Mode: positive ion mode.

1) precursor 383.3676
81.071 : 2 (C6H9+), 95.087 : 2, 109.101 : 2 (C8H13+), 119.086 : 3 (C9H11+),
121.100 : 2 (C9H13+), 123.116 : 2 (C9H15+), 133.101 : 3 (C10H13+), 135.116 : 5 (C10H15+),
145.102 : 2 (C11H13+), 147.116 : 10 (C11H15+), 149.131 : 4 (C11H17+), 161.132 : 11 (C12H17+),
163.147 : 2 (C12H19+), 175.148 : 4 (C13H19+), 189.163 : 2 (C14H21+), 201.164 : 2 (C15H21+),
203.179 : 2 (C15H23+), 215.178 : 3 (C16H23+), 217.194 : 2 (C16H25+), 229.195 : 2 (C17H25+),
243.210 : 3 (C18H27+), 247.243 : 2 (C18H31+), 257.227 : 3 (C19H29+), 273.257 : 3 (C20H33+),
287.273 : 2 (C21H35+), 299.276 : 2, 301.289 : 2 (C22H37+), 383.367 : 100 (precursor)
-> Composition C28H47+; not identified further. Likely class: Steroids and steroid derivatives. Confidence 1.00. Eluted at 10.7 min.
Ranked candidates: Campesterol, CC(C)C(C)CCC(C)C1CCC2C3CC=C4CC(O)CCC4(C)C3CCC12C as [M+H-H2O]+: 0.30; 6alpha-hydroxycampestanol, CC(C)C(C)CCC(C)C1CCC2C3CC(O)C4CC(O)CCC4(C)C3CCC12C as [M+H-2H2O]+: 0.04; something else: 0.66

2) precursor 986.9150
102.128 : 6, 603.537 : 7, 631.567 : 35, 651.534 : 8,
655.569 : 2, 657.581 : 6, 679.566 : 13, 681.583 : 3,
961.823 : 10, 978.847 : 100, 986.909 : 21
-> Composition C63H120NO6+; not identified further. A better scan would help confirm this. Some main peaks are unassigned, so the spectrum may be mixed. Eluted at 10.7 min.

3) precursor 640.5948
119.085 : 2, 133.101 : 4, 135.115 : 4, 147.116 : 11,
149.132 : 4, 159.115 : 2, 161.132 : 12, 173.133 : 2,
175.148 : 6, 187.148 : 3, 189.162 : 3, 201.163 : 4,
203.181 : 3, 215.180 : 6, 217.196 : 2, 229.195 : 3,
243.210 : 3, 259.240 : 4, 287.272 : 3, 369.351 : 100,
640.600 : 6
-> Low-mass fragments fit 161.132 C12H17+, 147.116 C11H15+. Eluted at 10.7 min.

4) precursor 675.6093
121.102 : 2, 135.116 : 3 (C10H15+), 137.132 : 2, 149.132 : 3 (C11H17+),
161.131 : 2, 163.148 : 2, 175.147 : 1, 177.163 : 3 (C13H21+),
191.178 : 2, 203.180 : 2, 215.179 : 2, 217.194 : 2,
219.212 : 2, 235.171 : 1, 245.227 : 2, 259.242 : 2 (C19H31+),
261.255 : 2, 269.225 : 2, 287.236 : 3 (C20H31O+), 287.273 : 2 (C21H35+),
301.283 : 2, 305.247 : 31 (C20H33O2+), 369.350 : 59 (C27H45+), 371.368 : 9 (C27H47+),
387.327 : 2, 616.173 : 4, 640.604 : 3, 675.606 : 100 (precursor)
-> Tentative composition C47H79O2+. Confidence 0.68. Eluted at 10.7 min.
Ranked candidates for C47H78O2 [M+H]+: CCCCCC=CCC=CCC=CCC=CCCCC(=O)OC1CCC2(C)C(CCC3C2CCC2(C)C(C(C)CCCC(C)C)CCC32)C1: 0.30; CCCCCC=CCC=CCC=CCC=CCCCC(=O)OCC(C)CCCC(C)C1CCC2C3CCC4CCCCC4(C)C3CCC12C: 0.16; something else: 0.54

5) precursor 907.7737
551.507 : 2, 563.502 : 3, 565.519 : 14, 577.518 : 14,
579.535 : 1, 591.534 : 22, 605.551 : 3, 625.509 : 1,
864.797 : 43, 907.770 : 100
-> Composition C57H104NaO6+; not identified further. Likely class: Glycerolipids. Another ion of the same compound would help confirm this. Confidence 0.98. Eluted at 10.8 min.

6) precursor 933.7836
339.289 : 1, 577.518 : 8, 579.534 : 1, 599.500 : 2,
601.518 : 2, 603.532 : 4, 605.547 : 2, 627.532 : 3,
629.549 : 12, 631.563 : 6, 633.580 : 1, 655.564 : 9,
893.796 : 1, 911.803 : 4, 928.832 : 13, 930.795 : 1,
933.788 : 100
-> Tentative composition C59H106NaO6+. Another ion of the same compound would help confirm this. Confidence 0.88. Eluted at 10.8 min.

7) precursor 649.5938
81.070 : 2 (C6H9+), 121.101 : 1 (C9H13+), 133.100 : 1 (C10H13+), 149.132 : 1 (C11H17+),
161.132 : 1 (C12H17+), 163.150 : 2, 175.147 : 1, 189.163 : 1 (C14H21+),
191.179 : 1 (C14H23+), 203.177 : 2, 205.196 : 2 (C15H25+), 243.209 : 1 (C18H27+),
259.246 : 1, 273.253 : 2, 301.289 : 4 (C22H37+), 333.274 : 1,
347.299 : 2, 355.339 : 1, 361.311 : 15 (C24H41O2+), 369.351 : 24 (C27H45+),
369.377 : 2, 373.309 : 12 (C25H41O2+), 387.325 : 2 (C26H43O2+), 441.366 : 2,
523.448 : 2 (C36H59O2+), 537.456 : 2, 562.398 : 1, 649.590 : 100 (precursor)
-> A weak lead: CE 18:2, C45H76O2, [M+H]+. Confidence 0.64. Eluted at 10.8 min.

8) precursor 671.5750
135.116 : 1, 147.117 : 1 (C11H15+), 161.131 : 1 (C12H17+), 175.147 : 1,
189.163 : 1, 215.179 : 1, 229.194 : 1, 233.228 : 1,
243.209 : 1, 244.215 : 1, 259.242 : 1, 287.275 : 1,
303.229 : 4 (C18H32NaO2+), 369.350 : 14, 370.354 : 21, 667.616 : 3,
669.412 : 1, 671.572 : 100 (precursor)
-> A weak lead: CE 18:2, C45H76O2, [M+Na]+. Confidence 0.53. Eluted at 10.8 min.

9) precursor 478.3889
88.113 : 100 (C5H14N+), 149.021 : 2, 165.092 : 4 (C10H13O2+), 391.286 : 4 (C24H39O4+),
429.374 : 20, 478.389 : 23 (precursor)
-> Tentative composition C29H52NO4+. Confidence 0.59. Eluted at 10.9 min.

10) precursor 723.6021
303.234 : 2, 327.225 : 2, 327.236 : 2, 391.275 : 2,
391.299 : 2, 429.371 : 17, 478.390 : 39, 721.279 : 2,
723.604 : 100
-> Tentative composition C49H80NaO2+. Another ion of the same compound would help confirm this. Eluted at 10.9 min.

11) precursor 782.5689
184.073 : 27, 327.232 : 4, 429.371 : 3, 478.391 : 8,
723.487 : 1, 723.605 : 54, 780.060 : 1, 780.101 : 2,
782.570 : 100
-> Composition C44H81NO8P+; not identified further. Eluted at 10.9 min.

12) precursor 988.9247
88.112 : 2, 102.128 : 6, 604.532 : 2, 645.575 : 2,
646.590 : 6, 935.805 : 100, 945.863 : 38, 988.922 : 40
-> Tentative composition C63H122NO6+. Eluted at 10.9 min.

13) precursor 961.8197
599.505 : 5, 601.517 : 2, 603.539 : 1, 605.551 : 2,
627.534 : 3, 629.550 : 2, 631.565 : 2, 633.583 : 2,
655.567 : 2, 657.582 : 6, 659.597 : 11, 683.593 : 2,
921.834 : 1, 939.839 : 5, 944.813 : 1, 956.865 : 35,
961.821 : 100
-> Tentative composition C61H110NaO6+. Eluted at 11.0 min.

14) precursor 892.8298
184.073 : 2, 369.351 : 14 (C27H45+), 537.520 : 8 (C35H69O3+), 538.525 : 13,
549.487 : 2 (C35H65O4+), 563.500 : 3 (C36H67O4+), 563.533 : 7, 564.542 : 18,
577.517 : 14 (C37H69O4+), 578.523 : 2, 579.537 : 3 (C37H71O4+), 591.537 : 9 (C38H71O4+),
592.568 : 2 (C38H74NO3+), 593.550 : 19 (C38H73O4+), 605.546 : 9 (C39H73O4+), 607.562 : 3 (C39H75O4+),
619.565 : 20 (C40H75O4+), 633.573 : 4, 668.635 : 4, 820.792 : 5 (C56H102NO2+),
837.615 : 16, 837.665 : 2, 837.756 : 3, 837.813 : 16,
845.675 : 4, 857.705 : 2, 875.720 : 3, 892.832 : 100 (precursor)
-> Tentative composition C56H110NO6+. Confidence 0.83. Eluted at 11.0 min.

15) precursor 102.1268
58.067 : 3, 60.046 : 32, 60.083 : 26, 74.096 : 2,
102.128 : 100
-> Tentative composition C6H16N+. Eluted at 11.0 min.

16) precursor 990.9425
102.128 : 20 (C6H16N+), 565.559 : 1, 589.555 : 20 (C39H73O3+), 591.570 : 29 (C39H75O3+),
593.586 : 2 (C39H77O3+), 601.516 : 6, 615.568 : 3, 617.586 : 2 (C41H77O3+),
641.589 : 2, 643.605 : 2, 669.612 : 2, 871.814 : 8,
888.839 : 35 (C57H110NO5+), 972.971 : 1, 973.856 : 2, 990.939 : 100 (precursor)
-> Tentative composition C63H124NO6+. Confidence 0.75. Eluted at 11.1 min.

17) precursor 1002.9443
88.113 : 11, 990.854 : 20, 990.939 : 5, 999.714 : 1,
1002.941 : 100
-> Tentative composition C64H124NO6+. Eluted at 11.1 min.

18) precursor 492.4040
60.082 : 2, 102.128 : 100, 165.091 : 7 (C10H13O2+), 363.169 : 2,
429.373 : 21 (C29H49O2+), 492.401 : 19 (precursor)
-> Tentative composition C30H54NO4+. A better scan would help confirm this. Confidence 0.77. Eluted at 11.1 min.

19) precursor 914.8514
307.107 : 6, 363.162 : 10, 369.348 : 3, 419.233 : 5,
429.374 : 16 (C29H49O2+), 429.408 : 2, 475.301 : 3, 492.404 : 39 (C30H54NO4+),
565.552 : 16 (C37H73O3+), 591.567 : 6 (C39H75O3+), 599.499 : 14, 601.509 : 6,
613.553 : 4 (C41H73O3+), 615.577 : 6, 617.587 : 100 (C41H77O3+), 619.602 : 3,
641.583 : 8 (C43H77O3+), 643.610 : 2, 897.831 : 35 (C59H109O5+)
-> Tentative composition C59H112NO5+. Confidence 0.80. Eluted at 11.1 min.

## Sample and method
Species: Mus musculus
Study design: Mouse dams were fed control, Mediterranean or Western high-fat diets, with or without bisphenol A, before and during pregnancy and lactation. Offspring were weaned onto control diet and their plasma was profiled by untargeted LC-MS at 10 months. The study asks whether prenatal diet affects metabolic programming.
Time: 10 months
Material: plasma
Treatment: maternal Western diet plus BPA
Study: Metabolomics Workbench ST000670 - GNPS - Exposure to high fat diets and bisphenol
